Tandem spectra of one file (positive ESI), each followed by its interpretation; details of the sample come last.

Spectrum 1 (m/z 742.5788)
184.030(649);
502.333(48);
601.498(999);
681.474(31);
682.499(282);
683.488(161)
Tentative composition C42H81NO7P+. This scan alone may not settle the call. Estimated probability 0.79. RT = 1209 s.
Peaks:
- 184.030 C8H9O3P+•
- 502.333 C26H49NO6P+
- 601.498 C35H70O5P+ (loss of C7H11NO2)
- 682.499 C39H71O7P+•

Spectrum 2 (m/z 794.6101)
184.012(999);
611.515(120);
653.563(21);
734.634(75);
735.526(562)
Tentative composition C46H85NO7P+. RT = 1212 s

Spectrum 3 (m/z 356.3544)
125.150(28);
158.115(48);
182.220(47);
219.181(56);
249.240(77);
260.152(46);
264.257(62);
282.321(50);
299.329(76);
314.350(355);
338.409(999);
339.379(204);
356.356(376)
Tentative composition C22H46NO2+. Much of the strong signal is not assigned to this ion. RT = 1216 s

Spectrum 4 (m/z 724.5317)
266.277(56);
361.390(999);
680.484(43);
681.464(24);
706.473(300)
Tentative composition C41H75NO7P+. Much of the strong signal is not assigned to this ion. RT = 1217 s

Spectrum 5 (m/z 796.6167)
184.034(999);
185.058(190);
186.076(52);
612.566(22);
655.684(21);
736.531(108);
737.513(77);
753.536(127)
Tentative composition C46H85NO7P+. The selected precursor is its M+2 isotope peak. RT = 1218 s

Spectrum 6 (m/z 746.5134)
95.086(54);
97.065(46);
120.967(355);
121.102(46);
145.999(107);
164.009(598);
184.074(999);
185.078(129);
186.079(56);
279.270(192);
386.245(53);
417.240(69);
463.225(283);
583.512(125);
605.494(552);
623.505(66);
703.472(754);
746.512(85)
Tentative composition C41H74NNaO7P+. Likely class: Glycerophospholipids. This scan alone may not settle the call. Estimated probability 0.71. RT = 1219 s.
Peaks:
- 95.086 C7H11+
- 97.065 C6H9O+
- 121.102 C9H13+
- 145.999 C2H6NNaO3P+
- 164.009 C2H8NNaO4P+
- 279.270 C19H35O+
- 386.245 C18H38NNaO4P+
- 417.240 C19H39NaO6P+
- 463.225 C23H37NaO6P+
- 583.512 C39H67O3+ (loss of C2H7NNaO4P)
- 703.472 C39H69NaO7P+ (loss of C2H5N)
- 746.512 C41H74NNaO7P+ (precursor)

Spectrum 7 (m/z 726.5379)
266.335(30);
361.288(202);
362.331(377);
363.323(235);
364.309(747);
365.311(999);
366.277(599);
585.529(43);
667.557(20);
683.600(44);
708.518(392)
Tentative composition C41H75NO7P+. The selected precursor is its M+2 isotope peak. RT = 1221 s

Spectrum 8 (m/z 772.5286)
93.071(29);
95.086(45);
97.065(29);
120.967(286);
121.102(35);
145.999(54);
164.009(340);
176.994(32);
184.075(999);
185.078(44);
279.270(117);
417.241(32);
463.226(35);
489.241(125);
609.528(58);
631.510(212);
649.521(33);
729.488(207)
Tentative composition C43H76NNaO7P+. Likely class: Glycerophospholipids. Estimated probability 0.76. RT = 1228 s.
Peaks:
- 95.086 C7H11+
- 145.999 C2H6NNaO3P+
- 164.009 C2H8NNaO4P+
- 279.270 C19H35O+
- 489.241 C25H39NaO6P+
- 609.528 C41H69O3+ (loss of C2H7NNaO4P)
- 729.488 C41H71NaO7P+ (loss of C2H5N)

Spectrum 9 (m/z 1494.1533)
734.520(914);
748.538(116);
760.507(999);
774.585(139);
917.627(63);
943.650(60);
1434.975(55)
Tentative composition C80H164N2NaO16P2+. This ion alone may not settle the call. Much of the strong signal is not assigned to this ion. RT = 1229 s

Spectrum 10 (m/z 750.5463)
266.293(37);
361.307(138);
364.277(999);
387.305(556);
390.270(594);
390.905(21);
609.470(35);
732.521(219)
Tentative composition C43H77NO7P+. Likely class: Glycerophospholipids. Estimated probability 0.90. RT = 1232 s.
Peaks:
- 387.305 C22H44O3P+

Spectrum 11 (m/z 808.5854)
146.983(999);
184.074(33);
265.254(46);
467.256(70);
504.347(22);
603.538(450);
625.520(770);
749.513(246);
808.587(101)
Ion formula C44H84NNaO8P+; adduct and structure open. Likely class: Glycerophospholipids. Estimated probability 0.95. RT = 1246 s.
Peaks:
- 146.983 C2H5NaO4P+
- 265.254 C18H33O+
- 467.256 C23H41NaO6P+
- 603.538 C39H71O4+
- 749.513 C41H75NaO8P+ (loss of C3H9N)
- 808.587 C44H84NNaO8P+ (precursor)

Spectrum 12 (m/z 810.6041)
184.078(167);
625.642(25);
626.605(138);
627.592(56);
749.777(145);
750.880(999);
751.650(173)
Tentative composition C46H85NO8P+. Much of the strong signal is not assigned to this ion. RT = 1250 s

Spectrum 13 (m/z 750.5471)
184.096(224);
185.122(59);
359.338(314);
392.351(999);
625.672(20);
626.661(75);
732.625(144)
Tentative composition C43H77NO7P+. This scan alone may not settle the call. RT = 1258 s

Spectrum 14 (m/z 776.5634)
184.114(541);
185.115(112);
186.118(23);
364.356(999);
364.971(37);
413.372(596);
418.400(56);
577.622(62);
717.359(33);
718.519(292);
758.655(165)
Tentative composition C45H79NO7P+. This scan alone may not settle the call. Much of the strong signal is not assigned to this ion. RT = 1264 s

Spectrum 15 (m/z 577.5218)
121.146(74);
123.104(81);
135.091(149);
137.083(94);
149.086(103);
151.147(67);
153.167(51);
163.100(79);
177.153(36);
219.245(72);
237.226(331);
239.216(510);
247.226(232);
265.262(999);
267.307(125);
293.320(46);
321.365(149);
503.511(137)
Ion formula C37H69O4+; adduct and structure open. This scan alone may not settle the call. Much of the strong signal is not assigned to this ion. RT = 1268 s

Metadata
Sample origin: Homo sapiens
Acquired on: LTQ Orbitrap Velos
Study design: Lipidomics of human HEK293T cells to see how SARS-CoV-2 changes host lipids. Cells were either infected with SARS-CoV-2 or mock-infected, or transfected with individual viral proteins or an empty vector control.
This injection: strain: HEK293T; material: cells; time: 48 h; treatment: viral protein S plasmid
Project: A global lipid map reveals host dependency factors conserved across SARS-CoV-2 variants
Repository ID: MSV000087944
